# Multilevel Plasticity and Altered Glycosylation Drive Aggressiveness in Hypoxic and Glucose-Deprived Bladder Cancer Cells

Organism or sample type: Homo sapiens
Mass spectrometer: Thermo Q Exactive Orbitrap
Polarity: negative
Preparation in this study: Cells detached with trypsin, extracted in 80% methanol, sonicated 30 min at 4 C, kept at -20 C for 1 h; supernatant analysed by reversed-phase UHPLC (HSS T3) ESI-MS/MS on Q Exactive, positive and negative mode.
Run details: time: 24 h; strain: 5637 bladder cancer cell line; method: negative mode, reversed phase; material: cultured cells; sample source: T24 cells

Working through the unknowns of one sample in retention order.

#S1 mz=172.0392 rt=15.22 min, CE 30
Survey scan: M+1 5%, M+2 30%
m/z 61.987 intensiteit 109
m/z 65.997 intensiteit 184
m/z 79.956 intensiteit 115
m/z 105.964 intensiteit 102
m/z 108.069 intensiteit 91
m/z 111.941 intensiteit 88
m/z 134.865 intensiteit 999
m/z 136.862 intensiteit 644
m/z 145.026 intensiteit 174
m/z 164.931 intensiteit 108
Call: Likely inorganic or metal-containing ion.

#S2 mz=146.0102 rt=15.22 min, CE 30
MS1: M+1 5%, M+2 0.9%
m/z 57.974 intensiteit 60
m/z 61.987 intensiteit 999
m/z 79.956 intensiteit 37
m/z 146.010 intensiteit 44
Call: Likely inorganic or metal-containing ion. A better scan would help confirm this.

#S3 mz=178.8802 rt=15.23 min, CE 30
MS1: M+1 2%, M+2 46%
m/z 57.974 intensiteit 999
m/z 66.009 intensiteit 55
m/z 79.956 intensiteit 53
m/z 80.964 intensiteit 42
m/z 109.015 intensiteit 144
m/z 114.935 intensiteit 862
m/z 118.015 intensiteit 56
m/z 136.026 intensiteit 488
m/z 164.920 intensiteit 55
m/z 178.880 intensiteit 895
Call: Likely inorganic or metal-containing ion.

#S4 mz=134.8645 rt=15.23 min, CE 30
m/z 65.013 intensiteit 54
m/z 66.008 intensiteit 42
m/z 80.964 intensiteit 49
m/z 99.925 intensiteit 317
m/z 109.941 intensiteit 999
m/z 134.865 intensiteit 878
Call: Likely inorganic or metal-containing ion. The spectrum may be mixed.

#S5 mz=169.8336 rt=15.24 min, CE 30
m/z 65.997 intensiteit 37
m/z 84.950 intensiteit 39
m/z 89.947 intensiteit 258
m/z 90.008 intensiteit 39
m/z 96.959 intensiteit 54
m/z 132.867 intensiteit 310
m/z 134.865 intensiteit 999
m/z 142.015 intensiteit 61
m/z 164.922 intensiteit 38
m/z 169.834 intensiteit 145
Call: Likely inorganic or metal-containing ion. The spectrum may be mixed.

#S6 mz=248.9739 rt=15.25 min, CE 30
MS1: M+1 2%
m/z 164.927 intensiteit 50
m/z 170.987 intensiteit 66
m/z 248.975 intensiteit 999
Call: Likely inorganic or metal-containing ion.

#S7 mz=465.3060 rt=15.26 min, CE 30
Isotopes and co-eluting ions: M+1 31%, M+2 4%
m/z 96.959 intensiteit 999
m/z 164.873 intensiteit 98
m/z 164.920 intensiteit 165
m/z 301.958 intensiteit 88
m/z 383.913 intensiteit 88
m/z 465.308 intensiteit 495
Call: Ion formula C27H45O4S-; adduct and structure open. A better scan would help confirm this.

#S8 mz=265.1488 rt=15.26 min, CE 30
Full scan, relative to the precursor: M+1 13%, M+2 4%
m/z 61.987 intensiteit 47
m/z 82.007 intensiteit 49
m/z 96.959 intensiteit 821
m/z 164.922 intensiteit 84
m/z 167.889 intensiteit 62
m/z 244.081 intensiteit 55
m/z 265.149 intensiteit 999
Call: Ion formula C12H25O4S-; adduct and structure open. A better scan would help confirm this.
